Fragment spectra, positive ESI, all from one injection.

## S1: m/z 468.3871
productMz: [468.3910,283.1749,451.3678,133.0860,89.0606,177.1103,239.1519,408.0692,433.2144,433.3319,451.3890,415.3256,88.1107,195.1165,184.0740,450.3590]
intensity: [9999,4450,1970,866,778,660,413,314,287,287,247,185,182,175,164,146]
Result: Ion formula probably C24H54NO7+. The call may need more than this one scan. Retention time: 1.3 min.
Peak formulas, by exact mass: 283.1749 C12H27O7+ | 468.3910 C24H54NO7+ (precursor)

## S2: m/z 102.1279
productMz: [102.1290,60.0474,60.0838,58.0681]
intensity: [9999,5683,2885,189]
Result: Ion formula probably C6H16N+. Retention time: 1.1 min.

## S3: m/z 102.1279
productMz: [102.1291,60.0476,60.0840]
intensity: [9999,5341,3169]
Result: Ion formula probably C6H16N+. Retention time: 0.9 min.

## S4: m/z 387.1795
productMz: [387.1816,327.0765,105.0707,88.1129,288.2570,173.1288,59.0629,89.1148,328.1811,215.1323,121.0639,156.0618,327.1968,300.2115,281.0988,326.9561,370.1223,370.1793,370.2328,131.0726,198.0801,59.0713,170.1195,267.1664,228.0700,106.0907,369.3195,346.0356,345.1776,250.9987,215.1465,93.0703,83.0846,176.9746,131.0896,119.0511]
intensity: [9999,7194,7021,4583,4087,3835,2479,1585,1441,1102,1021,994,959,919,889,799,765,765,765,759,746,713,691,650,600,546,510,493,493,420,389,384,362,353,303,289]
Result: Ion C22H27O6+, likely [M+H]+ of C22H26O6; structure open. Retention time: 0.9 min.

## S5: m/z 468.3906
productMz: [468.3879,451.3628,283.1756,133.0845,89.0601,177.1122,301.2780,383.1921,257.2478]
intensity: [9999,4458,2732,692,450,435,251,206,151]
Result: Tentatively Hexaethylene glycol monododecyl ether, CCCCCCCCCCCCOCCOCCOCCOCCOCCOCCO or a related isomer (C24H50O7, [M+NH4]+). Likely class: Organooxygen compounds. Retention time: 1.7 min.
Possible structures for C24H50O7 [M+NH4]+ (probability): 0.27 Hexaethylene glycol monododecyl ether, CCCCCCCCCCCCOCCOCCOCCOCCOCCOCCO | 0.04 CCCCCCCCCCC(C)OCCOCCOCCOCCOCCOCCO (in silico) | 0.03 CCCCCCCC(CCCC)OCCOCCOCCOCCOCCOCCO | 0.66 something else
Peak formulas, by exact mass: 283.1756 C12H27O7+ | 451.3628 C24H51O7+ (loss of NH3) | 468.3879 C24H54NO7+ (precursor)

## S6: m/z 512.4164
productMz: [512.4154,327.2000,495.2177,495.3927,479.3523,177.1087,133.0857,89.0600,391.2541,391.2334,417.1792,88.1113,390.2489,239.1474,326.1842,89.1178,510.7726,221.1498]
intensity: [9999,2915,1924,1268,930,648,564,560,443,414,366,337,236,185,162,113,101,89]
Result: Ion formula probably C26H58NO8+. This scan alone may not settle the call. Retention time: 1.2 min.
Possible structures for C26H54O8 [M+NH4]+ (probability): 0.24 Dodecylheptaglycol, CCCCCCCCCCCCOCCOCCOCCOCCOCCOCCOCCO | 0.76 something else
Peak formulas, by exact mass: 89.0600 C4H9O2+ | 133.0857 C6H13O3+ | 327.2000 C14H31O8+ | 495.3927 C26H55O8+ (loss of NH3) | 512.4154 C26H58NO8+ (precursor)

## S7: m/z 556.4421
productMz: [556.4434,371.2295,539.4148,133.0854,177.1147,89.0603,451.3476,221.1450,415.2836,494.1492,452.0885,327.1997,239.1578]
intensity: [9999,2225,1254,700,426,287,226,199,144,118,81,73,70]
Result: Tentatively Octaethylene glycol monododecyl ether, CCCCCCCCCCCCOCCOCCOCCOCCOCCOCCOCCOCCO or a related isomer (C28H58O9, [M+NH4]+). Likely class: Organooxygen compounds. Retention time: 1.7 min.
Possible structures for C28H58O9 [M+NH4]+ (probability): 0.40 Octaethylene glycol monododecyl ether, CCCCCCCCCCCCOCCOCCOCCOCCOCCOCCOCCOCCO | 0.60 something else
Peak formulas, by exact mass: 89.0603 C4H9O2+ | 133.0854 C6H13O3+ | 177.1147 C11H15NO+• | 371.2295 C16H35O9+ | 539.4148 C28H59O9+ (loss of NH3) | 556.4434 C28H62NO9+ (precursor)

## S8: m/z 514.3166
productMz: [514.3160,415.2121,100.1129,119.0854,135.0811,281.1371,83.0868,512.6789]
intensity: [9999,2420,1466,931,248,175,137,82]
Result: Formula candidates: C30H44NO6+ 0.58. Assuming C30H44NO6+: assigned ions: 415.2121 C24H31O6+, 281.1371 C15H21O5+, 135.0811 C9H11O+, 119.0854 C9H11+, 100.1129 C6H14N+. Retention time: 0.7 min.

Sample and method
Organism: Mus musculus
Enos background: +/+
Material: retina
Health: diabetic
Genotype: db/db
Title: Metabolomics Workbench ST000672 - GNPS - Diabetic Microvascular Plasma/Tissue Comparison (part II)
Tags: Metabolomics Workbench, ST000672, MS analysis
